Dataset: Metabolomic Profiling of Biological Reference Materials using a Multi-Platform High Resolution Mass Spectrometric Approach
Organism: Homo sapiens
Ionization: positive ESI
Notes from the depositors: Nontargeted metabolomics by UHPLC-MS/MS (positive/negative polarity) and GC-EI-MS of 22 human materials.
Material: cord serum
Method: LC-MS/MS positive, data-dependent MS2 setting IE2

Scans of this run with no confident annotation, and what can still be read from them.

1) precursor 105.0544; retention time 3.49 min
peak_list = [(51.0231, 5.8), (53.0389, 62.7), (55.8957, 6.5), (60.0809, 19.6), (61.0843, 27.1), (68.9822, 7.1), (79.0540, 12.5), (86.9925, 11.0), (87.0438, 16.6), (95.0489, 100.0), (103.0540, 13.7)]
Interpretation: Likely formula C4H8O3 ([M+H]+, ion C4H9O3+).

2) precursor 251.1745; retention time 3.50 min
peak_list = [(57.9128, 2.4), (64.9022, 2.5), (66.0175, 2.5), (73.0283, 100.0, "C3H5O2+"), (73.9703, 2.3), (131.9962, 2.7), (175.9854, 2.7), (192.1014, 50.6, "C11H14NO2+ loss of C3H9N"), (223.0758, 3.8), (251.1749, 90.1, "C14H23N2O2+ (precursor)")]
Interpretation: Best ion formula, uncertain: C14H23N2O2+.
Ranked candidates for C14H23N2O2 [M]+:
2-[(2S)-2-amino-3-phenylpropanoyl]oxyethyl-trimethylazanium, C[N+](C)(C)CCOC(=O)C(N)Cc1ccccc1 (0.34)
other (0.66)

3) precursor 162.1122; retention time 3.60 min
peak_list = [(55.0183, 4.1, "C3H3O+"), (55.9347, 5.8), (60.0810, 13.2, "C3H10N+"), (73.9330, 3.3), (84.0809, 9.6, "C5H10N+ loss of C2H6O3"), (85.0640, 4.6, "C5H9O+ loss of C2H7NO2"), (98.0601, 4.2, "C5H8NO+ loss of C2H8O2"), (102.0552, 5.1, "C4H8NO2+ loss of C3H8O"), (103.0389, 14.6, "C4H7O3+ loss of C3H9N"), (116.0703, 8.5, "C5H10NO2+ loss of C2H6O"), (116.9724, 4.2), (117.9794, 5.4), (120.0657, 5.3, "C4H10NO3+ loss of C3H6"), (132.9670, 4.4), (134.0368, 5.6), (144.0660, 5.7), (144.1127, 21.9), (150.9493, 4.0), (162.1123, 100.0, "C7H16NO3+ (precursor)")]
Interpretation: Ion formula C7H16NO3+; adduct and structure open.

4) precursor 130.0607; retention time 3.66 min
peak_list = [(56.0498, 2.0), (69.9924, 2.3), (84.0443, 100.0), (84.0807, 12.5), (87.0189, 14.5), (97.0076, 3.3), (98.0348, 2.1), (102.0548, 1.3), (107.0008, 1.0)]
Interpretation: Ion formula C4H8N3O2+; adduct and structure open.

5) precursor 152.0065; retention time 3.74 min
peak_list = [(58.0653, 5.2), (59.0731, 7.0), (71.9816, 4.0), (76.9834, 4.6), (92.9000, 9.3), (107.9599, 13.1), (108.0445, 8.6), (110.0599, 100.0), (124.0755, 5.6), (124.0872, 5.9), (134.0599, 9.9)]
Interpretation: Ion formula C3H3N3NaO3+; adduct and structure open. Another ion of the same compound would help confirm this.

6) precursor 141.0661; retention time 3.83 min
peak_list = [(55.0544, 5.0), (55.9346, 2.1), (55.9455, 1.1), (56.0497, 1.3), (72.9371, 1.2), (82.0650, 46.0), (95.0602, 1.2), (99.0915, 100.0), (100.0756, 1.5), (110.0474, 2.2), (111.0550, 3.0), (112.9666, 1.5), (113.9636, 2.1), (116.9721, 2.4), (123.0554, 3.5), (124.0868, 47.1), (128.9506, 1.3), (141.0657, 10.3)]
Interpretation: Small ions: 82.0650 C5H8N+, 55.0544 C4H7+.

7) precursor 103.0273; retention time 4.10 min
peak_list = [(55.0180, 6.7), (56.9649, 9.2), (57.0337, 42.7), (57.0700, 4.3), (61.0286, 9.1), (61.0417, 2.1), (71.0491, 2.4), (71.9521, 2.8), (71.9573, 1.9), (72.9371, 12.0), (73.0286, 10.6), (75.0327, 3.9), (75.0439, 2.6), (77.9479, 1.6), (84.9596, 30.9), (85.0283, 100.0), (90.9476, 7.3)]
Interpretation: Small ions: 73.0286 C3H5O2+, 61.0286 C2H5O2+, 57.0337 C3H5O+, 55.0180 C3H3O+.

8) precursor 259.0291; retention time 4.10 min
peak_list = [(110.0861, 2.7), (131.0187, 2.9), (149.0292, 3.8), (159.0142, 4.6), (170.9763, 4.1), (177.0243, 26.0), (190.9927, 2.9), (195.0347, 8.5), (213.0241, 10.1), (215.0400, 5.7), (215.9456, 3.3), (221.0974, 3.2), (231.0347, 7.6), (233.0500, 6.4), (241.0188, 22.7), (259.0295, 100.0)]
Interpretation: Neutral losses: H2O to 241.0188, CO to 231.0347, CO2 to 215.0400, CH2O2 to 213.0241. Ranked ion formulas (unconfirmed): C10H12ClN2O2S+ (70% of fragment height); C9H12N2O3PS+ (70% of fragment height). The first would be C10H11ClN2O2S as [M+H]+. Assuming C10H12ClN2O2S+: assigned ions: 241.0188 C10H10ClN2OS+, 231.0347 C9H12ClN2OS+, 215.0400 C9H12ClN2S+, 213.0241 C9H10ClN2S+, 190.9927 C7H8ClO2S+, 177.0243 C6H10ClN2S+.

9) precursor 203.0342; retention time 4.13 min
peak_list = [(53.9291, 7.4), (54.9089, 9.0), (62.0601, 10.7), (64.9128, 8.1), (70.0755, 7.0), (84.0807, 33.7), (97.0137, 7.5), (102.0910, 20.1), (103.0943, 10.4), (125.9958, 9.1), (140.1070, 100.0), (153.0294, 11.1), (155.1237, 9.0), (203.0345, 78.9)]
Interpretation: Small ions: 62.0601 C2H8NO+.

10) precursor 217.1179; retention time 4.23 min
peak_list = [(66.8928, 3.4), (70.0651, 8.0, "C4H8N+"), (72.9603, 3.7), (74.0599, 31.7, "C3H8NO+"), (75.9089, 4.0), (116.0704, 100.0, "C5H10NO2+"), (173.0285, 4.5), (176.1208, 4.2), (181.8809, 4.1), (189.0233, 7.7), (193.8040, 4.4), (199.1073, 6.7, "C9H15N2O3+ loss of H2O"), (217.1189, 42.3, "C9H17N2O4+ (precursor)")]
Interpretation: [M+H]+ of C9H16N2O4; probably H-thr-pro-oh, CC(O)C(N)C(=O)N1CCCC1C(=O)O or a near isomer. Likely class: Carboxylic acids and derivatives.
Ranked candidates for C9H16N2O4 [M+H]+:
H-thr-pro-oh, CC(O)C(N)C(=O)N1CCCC1C(=O)O (0.85)
other (0.15)

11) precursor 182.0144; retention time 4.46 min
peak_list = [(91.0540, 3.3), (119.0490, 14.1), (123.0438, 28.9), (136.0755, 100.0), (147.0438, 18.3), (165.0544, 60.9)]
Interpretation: No annotation.

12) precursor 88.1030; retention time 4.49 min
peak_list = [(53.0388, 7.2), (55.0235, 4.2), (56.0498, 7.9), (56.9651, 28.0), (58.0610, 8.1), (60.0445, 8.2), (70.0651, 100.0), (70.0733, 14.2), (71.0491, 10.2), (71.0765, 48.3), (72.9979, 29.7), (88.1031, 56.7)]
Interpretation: Neutral losses: NH3 to 71.0765.

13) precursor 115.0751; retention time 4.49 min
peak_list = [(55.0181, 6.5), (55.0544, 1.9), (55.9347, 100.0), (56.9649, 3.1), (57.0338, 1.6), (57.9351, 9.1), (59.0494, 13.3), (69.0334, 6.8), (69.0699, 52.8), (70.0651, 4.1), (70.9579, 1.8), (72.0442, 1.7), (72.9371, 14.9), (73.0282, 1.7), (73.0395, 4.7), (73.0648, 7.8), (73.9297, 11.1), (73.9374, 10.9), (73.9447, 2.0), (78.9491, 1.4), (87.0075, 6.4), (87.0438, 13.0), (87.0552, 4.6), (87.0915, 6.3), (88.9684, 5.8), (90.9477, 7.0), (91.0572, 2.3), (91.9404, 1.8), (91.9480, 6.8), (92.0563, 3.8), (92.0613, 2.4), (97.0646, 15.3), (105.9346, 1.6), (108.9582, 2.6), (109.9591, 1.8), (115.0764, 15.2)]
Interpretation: Likely formula C6H10O2 ([M+H]+, ion C6H11O2+).

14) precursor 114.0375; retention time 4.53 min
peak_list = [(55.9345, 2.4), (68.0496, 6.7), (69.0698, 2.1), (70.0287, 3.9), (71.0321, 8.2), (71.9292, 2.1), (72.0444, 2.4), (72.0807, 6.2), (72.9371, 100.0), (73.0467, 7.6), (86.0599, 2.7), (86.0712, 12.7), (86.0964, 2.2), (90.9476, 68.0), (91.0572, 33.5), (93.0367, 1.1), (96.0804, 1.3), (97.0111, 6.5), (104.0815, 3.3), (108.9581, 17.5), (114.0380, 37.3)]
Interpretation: Best ion formula, uncertain: C5H8NS+. Much of the strong signal is not assigned to this ion.

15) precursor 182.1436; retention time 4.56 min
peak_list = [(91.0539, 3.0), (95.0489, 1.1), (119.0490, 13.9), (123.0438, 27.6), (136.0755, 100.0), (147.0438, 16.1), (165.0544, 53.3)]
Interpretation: Unknown.

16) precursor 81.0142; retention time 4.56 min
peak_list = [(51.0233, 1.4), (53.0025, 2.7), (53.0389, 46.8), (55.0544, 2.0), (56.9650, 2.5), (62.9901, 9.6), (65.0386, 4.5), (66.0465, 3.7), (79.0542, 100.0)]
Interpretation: Unassigned.
